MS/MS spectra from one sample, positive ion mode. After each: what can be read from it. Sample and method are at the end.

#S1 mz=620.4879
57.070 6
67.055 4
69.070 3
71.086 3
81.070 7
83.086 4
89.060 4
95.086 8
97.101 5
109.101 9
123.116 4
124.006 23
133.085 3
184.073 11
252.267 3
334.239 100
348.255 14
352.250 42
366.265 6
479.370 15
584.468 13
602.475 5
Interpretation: Tentatively Sulfobacin A, CC(C)CCCCCCCCCCCC(O)CC(=O)NC(CS(=O)(=O)O)C(O)CCCCCCCCCCCC(C)C or a related isomer (C34H69NO6S, [M+H]+). Class: Fatty Acyls. Estimated probability 0.54. Retention time: 21.8 min.
Chance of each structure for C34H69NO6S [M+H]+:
  Sulfobacin A, CC(C)CCCCCCCCCCCC(O)CC(=O)NC(CS(=O)(=O)O)C(O)CCCCCCCCCCCC(C)C (54%)
  CCCCCCCCCCCCCCCC(O)C(=O)NC(CS(=O)(=O)O)C(O)CCCCCCCCCCCCCC (9%)
  none of these (37%)
Fragment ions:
  m/z 57.070 C4H9+
  m/z 81.070 C6H9+
  m/z 83.086 C6H11+
  m/z 95.086 C7H11+
  m/z 97.101 C7H13+
  m/z 109.101 C8H13+
  m/z 124.006 C2H6NO3S+
  m/z 184.073 C9H12O4+•
  m/z 334.239 C17H36NO3S+
  m/z 348.255 C18H38NO3S+
  m/z 352.250 C17H38NO4S+
  m/z 584.468 C34H66NO4S+ loss of 2 H2O

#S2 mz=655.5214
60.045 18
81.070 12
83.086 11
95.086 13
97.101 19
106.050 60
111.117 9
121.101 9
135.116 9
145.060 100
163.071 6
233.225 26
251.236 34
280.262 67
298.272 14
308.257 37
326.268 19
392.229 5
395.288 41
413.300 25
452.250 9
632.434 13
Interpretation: C37H71N2O7+; most likely C37H70N2O7 as [M+H]+. No structure assigned. Estimated probability 0.99. Retention time: 21.7 min.
Chance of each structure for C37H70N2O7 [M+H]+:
  CC(C)CCCCCCCCCCCC(=O)OC(CCCCCCCCCCCC(C)C)CC(=O)NCC(=O)NC(CO)C(=O)O (30%)
  NAGlySer 15:0/17:0, CCCCCCCCCCCCCCC(=O)OC(CCCCCCCC)CCCCCCCC(=O)NCC(=O)NC(CO)C(=O)O (3%)
  none of these (67%)
Fragment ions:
  m/z 60.045 C2H6NO+
  m/z 81.070 C6H9+
  m/z 83.086 C6H11+
  m/z 95.086 C7H11+
  m/z 97.101 C7H13+
  m/z 106.050 C3H8NO3+
  m/z 111.117 C8H15+
  m/z 121.101 C9H13+
  m/z 135.116 C10H15+
  m/z 145.060 C5H9N2O3+
  m/z 163.071 C5H11N2O4+
  m/z 233.225 C17H29+
  m/z 251.236 C17H31O+
  m/z 280.262 C18H34NO+
  m/z 308.257 C19H34NO2+
  m/z 326.268 C19H36NO3+
  m/z 413.300 C22H41N2O5+

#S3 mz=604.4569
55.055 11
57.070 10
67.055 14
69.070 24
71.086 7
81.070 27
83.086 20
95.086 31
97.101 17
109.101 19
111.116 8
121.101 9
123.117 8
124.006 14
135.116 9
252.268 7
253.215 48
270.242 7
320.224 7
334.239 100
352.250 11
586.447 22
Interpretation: Best ion formula, uncertain: C33H66NO6S+. Class: Fatty Acyls. Estimated probability 0.81. Retention time: 21.5 min.
Fragment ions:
  m/z 55.055 C4H7+
  m/z 57.070 C4H9+
  m/z 67.055 C5H7+
  m/z 69.070 C5H9+
  m/z 71.086 C5H11+
  m/z 81.070 C6H9+
  m/z 83.086 C6H11+
  m/z 95.086 C7H11+
  m/z 97.101 C7H13+
  m/z 109.101 C8H13+
  m/z 111.116 C8H15+
  m/z 121.101 C9H13+
  m/z 124.006 C2H6NO3S+
  m/z 135.116 C10H15+
  m/z 252.268 C17H34N+
  m/z 253.215 C16H29O2+
  m/z 270.242 C16H32NO2+
  m/z 320.224 C16H34NO3S+
  m/z 334.239 C17H36NO3S+
  m/z 352.250 C17H38NO4S+
  m/z 586.447 C33H64NO5S+ loss of H2O

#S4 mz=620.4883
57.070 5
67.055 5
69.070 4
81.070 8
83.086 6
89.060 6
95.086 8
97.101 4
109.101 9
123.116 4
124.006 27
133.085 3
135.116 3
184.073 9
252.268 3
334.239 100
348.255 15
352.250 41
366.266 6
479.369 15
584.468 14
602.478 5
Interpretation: Tentatively Sulfobacin A, CC(C)CCCCCCCCCCCC(O)CC(=O)NC(CS(=O)(=O)O)C(O)CCCCCCCCCCCC(C)C or a related isomer (C34H69NO6S, [M+H]+). Class: Fatty Acyls. Estimated probability 0.54. Retention time: 21.4 min.
Chance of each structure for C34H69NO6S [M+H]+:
  Sulfobacin A, CC(C)CCCCCCCCCCCC(O)CC(=O)NC(CS(=O)(=O)O)C(O)CCCCCCCCCCCC(C)C (54%)
  CCCCCCCCCCCCCCCC(O)C(=O)NC(CS(=O)(=O)O)C(O)CCCCCCCCCCCCCC (9%)
  none of these (37%)
Fragment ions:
  m/z 57.070 C4H9+
  m/z 67.055 C5H7+
  m/z 69.070 C5H9+
  m/z 81.070 C6H9+
  m/z 83.086 C6H11+
  m/z 95.086 C7H11+
  m/z 109.101 C8H13+
  m/z 124.006 C2H6NO3S+
  m/z 334.239 C17H36NO3S+
  m/z 348.255 C18H38NO3S+
  m/z 352.250 C17H38NO4S+
  m/z 366.266 C18H40NO4S+
  m/z 584.468 C34H66NO4S+ loss of 2 H2O

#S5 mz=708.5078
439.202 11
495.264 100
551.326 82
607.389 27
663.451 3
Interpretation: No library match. Ranked ion formulas (unconfirmed): C44H71NO4P+, score 0.08. Retention time: 21.8 min.

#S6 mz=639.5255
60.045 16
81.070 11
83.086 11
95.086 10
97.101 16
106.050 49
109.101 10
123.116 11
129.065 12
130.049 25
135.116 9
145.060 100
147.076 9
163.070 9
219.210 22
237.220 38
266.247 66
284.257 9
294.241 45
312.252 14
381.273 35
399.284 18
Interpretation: Best ion formula, uncertain: C37H71N2O6+. This scan alone may not settle the call. Estimated probability 0.71. Retention time: 21.8 min.
Fragment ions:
  m/z 60.045 C2H6NO+
  m/z 81.070 C6H9+
  m/z 83.086 C6H11+
  m/z 95.086 C7H11+
  m/z 97.101 C7H13+
  m/z 106.050 C3H8NO3+
  m/z 109.101 C8H13+
  m/z 129.065 C5H9N2O2+
  m/z 130.049 C5H8NO3+
  m/z 135.116 C10H15+
  m/z 145.060 C5H9N2O3+
  m/z 147.076 C5H11N2O3+
  m/z 163.070 C5H11N2O4+
  m/z 219.210 C16H27+
  m/z 237.220 C16H29O+
  m/z 266.247 C17H32NO+
  m/z 284.257 C17H34NO2+
  m/z 294.241 C18H32NO2+
  m/z 312.252 C18H34NO3+
  m/z 381.273 C21H37N2O4+
  m/z 399.284 C21H39N2O5+

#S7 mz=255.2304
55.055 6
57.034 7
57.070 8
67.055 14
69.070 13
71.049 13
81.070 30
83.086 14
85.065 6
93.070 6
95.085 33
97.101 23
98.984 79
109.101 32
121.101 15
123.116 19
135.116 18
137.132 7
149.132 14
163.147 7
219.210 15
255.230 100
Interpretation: Composition C16H31O2+; not identified further. Estimated probability 1.00. Retention time: 21.7 min.
Fragment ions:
  m/z 55.055 C4H7+
  m/z 57.034 C3H5O+ loss of C13H26O
  m/z 57.070 C4H9+ loss of C12H22O2
  m/z 67.055 C5H7+ loss of C11H24O2
  m/z 69.070 C5H9+ loss of C11H22O2
  m/z 71.049 C4H7O+ loss of C12H24O
  m/z 81.070 C6H9+ loss of C10H22O2
  m/z 83.086 C6H11+ loss of C10H20O2
  m/z 85.065 C5H9O+ loss of C11H22O
  m/z 93.070 C7H9+ loss of C9H22O2
  m/z 95.085 C7H11+ loss of C9H20O2
  m/z 97.101 C7H13+ loss of C9H18O2
  m/z 109.101 C8H13+ loss of C8H18O2
  m/z 121.101 C9H13+ loss of C7H18O2
  m/z 135.116 C10H15+ loss of C6H16O2
  m/z 137.132 C10H17+ loss of C6H14O2
  m/z 219.210 C16H27+ loss of 2 H2O
  m/z 255.230 precursor

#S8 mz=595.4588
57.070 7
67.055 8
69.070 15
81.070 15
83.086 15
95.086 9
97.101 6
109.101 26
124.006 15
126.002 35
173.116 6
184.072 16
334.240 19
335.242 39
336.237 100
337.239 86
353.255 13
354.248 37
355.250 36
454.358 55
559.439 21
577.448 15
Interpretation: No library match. No formula scored well. Losses from the precursor: 2 H2O to 559.439. Small ions: 109.101 C8H13+, 97.101 C7H13+, 95.086 C7H11+, 83.086 C6H11+, 81.070 C6H9+, 69.070 C5H9+, 67.055 C5H7+, 57.070 C4H9+. Retention time: 21.4 min.

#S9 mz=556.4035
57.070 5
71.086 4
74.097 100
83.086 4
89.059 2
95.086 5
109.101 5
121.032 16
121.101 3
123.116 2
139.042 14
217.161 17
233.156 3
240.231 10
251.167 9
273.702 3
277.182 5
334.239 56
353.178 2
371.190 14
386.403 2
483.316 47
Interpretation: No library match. No formula scored well. Small ions: 109.101 C8H13+, 95.086 C7H11+, 74.097 C4H12N+. Retention time: 21.8 min.

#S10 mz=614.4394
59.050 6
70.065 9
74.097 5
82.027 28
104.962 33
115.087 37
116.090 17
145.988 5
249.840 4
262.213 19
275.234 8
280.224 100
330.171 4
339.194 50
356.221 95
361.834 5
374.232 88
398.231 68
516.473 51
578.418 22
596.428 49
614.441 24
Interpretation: Best ion formula, uncertain: C32H65NNaO6S+. Estimated probability 0.54. Retention time: 21.7 min.
Chance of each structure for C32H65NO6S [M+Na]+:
  CC(C)CCCCCCCCCCCC(O)C(CS(=O)(=O)O)NC(=O)C(O)CCCCCCCCCCC(C)C (19%)
  none of these (81%)
Fragment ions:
  m/z 59.050 C3H7O+
  m/z 70.065 C4H8N+
  m/z 74.097 C4H12N+
  m/z 82.027 C2H5NNaO+
  m/z 104.962 H2NaO3S+
  m/z 145.988 C2H5NNaO3S+
  m/z 262.213 C15H29NNaO+
  m/z 275.234 C17H32NaO+
  m/z 280.224 C15H31NNaO2+
  m/z 356.221 C17H35NNaO3S+
  m/z 374.232 C17H37NNaO4S+
  m/z 398.231 C19H37NNaO4S+
  m/z 516.473 C32H63NNaO2+ loss of H2O4S
  m/z 614.441 precursor

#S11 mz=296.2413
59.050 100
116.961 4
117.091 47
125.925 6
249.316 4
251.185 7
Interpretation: C14H34NO5+; most likely C14H30O5 as [M+NH4]+. No structure assigned. Estimated probability 0.70. Retention time: 21.7 min.
Chance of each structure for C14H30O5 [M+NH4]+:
  CCOCC(C)OCC(C)OCC(C)OCC(C)O (27%)
  2-[2-[2-(2-ethoxypropoxy)propoxy]propoxy]propan-1-ol, CCOC(C)COC(C)COC(C)COC(C)CO (8%)
  CCOCCCOCCCOCCCOCCCO (in silico) (3%)
  none of these (62%)
Fragment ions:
  m/z 59.050 C3H7O+
  m/z 117.091 C6H13O2+ loss of C8H21NO3
  m/z 251.185 C12H27O5+ loss of C2H7N

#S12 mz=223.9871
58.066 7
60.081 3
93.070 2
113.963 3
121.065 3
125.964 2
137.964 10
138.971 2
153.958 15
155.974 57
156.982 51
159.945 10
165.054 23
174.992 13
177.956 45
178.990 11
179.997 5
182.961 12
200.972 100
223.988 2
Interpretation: Reads as inorganic or metal-containing ion. Estimated probability 0.80. Retention time: 21.7 min.

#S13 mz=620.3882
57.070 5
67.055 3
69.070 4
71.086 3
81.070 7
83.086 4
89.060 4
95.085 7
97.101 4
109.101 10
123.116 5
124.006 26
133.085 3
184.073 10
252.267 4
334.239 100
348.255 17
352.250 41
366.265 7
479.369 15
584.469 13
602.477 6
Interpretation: Composition C31H59NO9P+; not identified further. This scan alone may not settle the call. Retention time: 21.5 min.

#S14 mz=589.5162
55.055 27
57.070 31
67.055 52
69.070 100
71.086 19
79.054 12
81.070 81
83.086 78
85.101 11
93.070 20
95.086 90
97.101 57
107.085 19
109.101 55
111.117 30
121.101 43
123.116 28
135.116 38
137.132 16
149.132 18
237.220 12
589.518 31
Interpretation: C38H69O4+; most likely C38H70O5 as [M+H-H2O]+. No structure assigned. Class: Glycerolipids. Estimated probability 0.88. Retention time: 21.6 min.
Fragment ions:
  m/z 55.055 C4H7+
  m/z 57.070 C4H9+
  m/z 67.055 C5H7+
  m/z 69.070 C5H9+
  m/z 71.086 C5H11+
  m/z 79.054 C6H7+
  m/z 81.070 C6H9+
  m/z 83.086 C6H11+
  m/z 85.101 C6H13+
  m/z 93.070 C7H9+
  m/z 95.086 C7H11+
  m/z 97.101 C7H13+
  m/z 107.085 C8H11+
  m/z 109.101 C8H13+
  m/z 111.117 C8H15+
  m/z 121.101 C9H13+
  m/z 135.116 C10H15+
  m/z 137.132 C10H17+
  m/z 149.132 C11H17+
  m/z 237.220 C16H29O+
  m/z 589.518 precursor

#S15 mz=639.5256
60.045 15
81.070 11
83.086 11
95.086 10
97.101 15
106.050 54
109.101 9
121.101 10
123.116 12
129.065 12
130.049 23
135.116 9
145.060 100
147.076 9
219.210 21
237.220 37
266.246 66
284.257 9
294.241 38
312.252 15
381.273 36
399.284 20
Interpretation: Best ion formula, uncertain: C37H71N2O6+. This scan alone may not settle the call. Estimated probability 0.72. Retention time: 21.4 min.
Fragment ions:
  m/z 60.045 C2H6NO+
  m/z 81.070 C6H9+
  m/z 83.086 C6H11+
  m/z 95.086 C7H11+
  m/z 97.101 C7H13+
  m/z 106.050 C3H8NO3+
  m/z 109.101 C8H13+
  m/z 121.101 C9H13+
  m/z 129.065 C5H9N2O2+
  m/z 130.049 C5H8NO3+
  m/z 135.116 C10H15+
  m/z 145.060 C5H9N2O3+
  m/z 147.076 C5H11N2O3+
  m/z 219.210 C16H27+
  m/z 237.220 C16H29O+
  m/z 266.246 C17H32NO+
  m/z 284.257 C17H34NO2+
  m/z 294.241 C18H32NO2+
  m/z 312.252 C18H34NO3+
  m/z 381.273 C21H37N2O4+
  m/z 399.284 C21H39N2O5+

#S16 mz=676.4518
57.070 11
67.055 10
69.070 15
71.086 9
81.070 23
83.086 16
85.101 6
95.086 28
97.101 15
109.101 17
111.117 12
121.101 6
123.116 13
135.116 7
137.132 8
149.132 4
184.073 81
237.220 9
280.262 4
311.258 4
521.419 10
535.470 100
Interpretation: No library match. Ranked ion formulas (unconfirmed): C35H67NO9P+, score 0.54. Assuming C35H67NO9P+: fragments: 535.470 C34H63O4+, 521.419 C32H57O5+, 311.258 C19H35O3+, 280.262 C18H34NO+, 237.220 C16H29O+, 184.073 C5H15NO4P+, 149.132 C11H17+, 137.132 C10H17+, 135.116 C10H15+, 121.101 C9H13+, 111.117 C8H15+, 109.101 C8H13+, 97.101 C7H13+, 95.086 C7H11+, 85.101 C6H13+, 83.086 C6H11+, 81.070 C6H9+, 71.086 C5H11+, 69.070 C5H9+, 67.055 C5H7+, 57.070 C4H9+. Retention time: 21.4 min.

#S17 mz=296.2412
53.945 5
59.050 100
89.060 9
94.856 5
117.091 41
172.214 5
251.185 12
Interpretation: C14H34NO5+; most likely C14H30O5 as [M+NH4]+. No structure assigned. Estimated probability 0.71. Retention time: 21.4 min.
Chance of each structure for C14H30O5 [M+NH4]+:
  CCOCC(C)OCC(C)OCC(C)OCC(C)O (27%)
  2-[2-[2-(2-ethoxypropoxy)propoxy]propoxy]propan-1-ol, CCOC(C)COC(C)COC(C)COC(C)CO (8%)
  CCOCCCOCCCOCCCOCCCO (in silico) (3%)
  none of these (62%)
Fragment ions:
  m/z 59.050 C3H7O+
  m/z 89.060 C4H9O2+
  m/z 117.091 C6H13O2+ loss of C8H21NO3
  m/z 251.185 C12H27O5+ loss of C2H7N

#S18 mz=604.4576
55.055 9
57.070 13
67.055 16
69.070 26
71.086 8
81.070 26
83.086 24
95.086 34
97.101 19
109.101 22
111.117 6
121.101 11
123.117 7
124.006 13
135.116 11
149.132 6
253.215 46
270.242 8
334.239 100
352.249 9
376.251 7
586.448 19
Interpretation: Best ion formula, uncertain: C33H66NO6S+. Class: Fatty Acyls. Estimated probability 0.81. Retention time: 21.9 min.
Fragment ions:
  m/z 55.055 C4H7+
  m/z 57.070 C4H9+
  m/z 67.055 C5H7+
  m/z 69.070 C5H9+
  m/z 71.086 C5H11+
  m/z 81.070 C6H9+
  m/z 83.086 C6H11+
  m/z 95.086 C7H11+
  m/z 97.101 C7H13+
  m/z 109.101 C8H13+
  m/z 111.117 C8H15+
  m/z 121.101 C9H13+
  m/z 124.006 C2H6NO3S+
  m/z 135.116 C10H15+
  m/z 149.132 C11H17+
  m/z 253.215 C16H29O2+
  m/z 270.242 C16H32NO2+
  m/z 334.239 C17H36NO3S+
  m/z 376.251 C19H38NO4S+
  m/z 586.448 C33H64NO5S+ loss of H2O

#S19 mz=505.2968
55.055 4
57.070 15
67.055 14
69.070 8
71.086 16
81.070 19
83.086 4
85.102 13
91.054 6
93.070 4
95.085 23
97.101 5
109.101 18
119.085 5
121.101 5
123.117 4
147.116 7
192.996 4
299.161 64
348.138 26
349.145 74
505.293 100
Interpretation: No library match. No formula scored well. Small ions: 147.116 C11H15+, 121.101 C9H13+, 119.085 C9H11+, 109.101 C8H13+, 97.101 C7H13+, 95.085 C7H11+, 93.070 C7H9+, 91.054 C7H7+, 85.102 C6H13+, 83.086 C6H11+, 81.070 C6H9+, 71.086 C5H11+, 69.070 C5H9+, 67.055 C5H7+, 57.070 C4H9+, 55.055 C4H7+. Retention time: 21.9 min.

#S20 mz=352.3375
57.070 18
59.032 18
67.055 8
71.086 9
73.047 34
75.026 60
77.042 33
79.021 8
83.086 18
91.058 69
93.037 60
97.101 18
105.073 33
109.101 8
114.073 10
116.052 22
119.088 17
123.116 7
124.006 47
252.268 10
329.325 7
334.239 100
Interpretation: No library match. No formula scored well. Small ions: 109.101 C8H13+, 97.101 C7H13+, 83.086 C6H11+, 71.086 C5H11+, 67.055 C5H7+, 57.070 C4H9+. Retention time: 21.8 min.

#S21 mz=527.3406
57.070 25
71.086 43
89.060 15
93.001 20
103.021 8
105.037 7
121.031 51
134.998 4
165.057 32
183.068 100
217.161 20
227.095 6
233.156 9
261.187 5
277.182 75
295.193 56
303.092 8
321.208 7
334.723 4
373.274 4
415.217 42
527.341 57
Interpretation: Best ion formula, uncertain: C26H55O6S2+. Estimated probability 0.51. Retention time: 21.6 min.
Fragment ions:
  m/z 57.070 C4H9+
  m/z 71.086 C5H11+
  m/z 93.001 C2H5O2S+
  m/z 103.021 C4H7OS+
  m/z 105.037 C4H9OS+
  m/z 121.031 C4H9O2S+
  m/z 165.057 C6H13O3S+
  m/z 183.068 C6H15O4S+
  m/z 217.161 C12H25OS+
  m/z 227.095 C8H19O5S+
  m/z 233.156 C12H25O2S+
  m/z 261.187 C14H29O2S+
  m/z 277.182 C14H29O3S+
  m/z 295.193 C14H31O4S+
  m/z 303.092 C10H23O6S2+
  m/z 321.208 C16H33O4S+
  m/z 415.217 C18H39O6S2+ loss of C8H16
  m/z 527.341 precursor

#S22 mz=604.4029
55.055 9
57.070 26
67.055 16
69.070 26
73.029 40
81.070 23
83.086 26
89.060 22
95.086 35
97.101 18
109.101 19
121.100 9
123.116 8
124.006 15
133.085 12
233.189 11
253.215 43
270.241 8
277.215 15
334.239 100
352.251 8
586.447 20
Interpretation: C31H58NO10+; most likely C31H54O10 as [M+NH4]+. No structure assigned. This scan alone may not settle the call. Estimated probability 0.72. Retention time: 21.8 min.
Chance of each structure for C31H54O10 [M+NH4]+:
  CC(C)(C)CC(C)(C)c1ccc(OCCOCCOCCOCCOCCOCCOCCOCCOC=O)cc1 (in silico) (12%)
  none of these (88%)
Fragment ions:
  m/z 55.055 C4H7+
  m/z 57.070 C4H9+
  m/z 67.055 C5H7+
  m/z 69.070 C5H9+
  m/z 73.029 C3H5O2+
  m/z 81.070 C6H9+
  m/z 83.086 C6H11+
  m/z 89.060 C4H9O2+
  m/z 95.086 C7H11+
  m/z 97.101 C7H13+
  m/z 109.101 C8H13+
  m/z 121.100 C9H13+
  m/z 133.085 C6H13O3+
  m/z 233.189 C16H25O+
  m/z 253.215 C16H29O2+
  m/z 270.241 C16H32NO2+
  m/z 277.215 C18H29O2+

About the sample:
Organism: Rhodococcus fascians
MS platform: Q Exactive Plus
Preparation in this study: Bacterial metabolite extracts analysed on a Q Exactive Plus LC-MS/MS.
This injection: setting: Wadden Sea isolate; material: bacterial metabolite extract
Project: microbeMASST submission MPI Bremen
Keywords: Bacteria, Metabolite extract
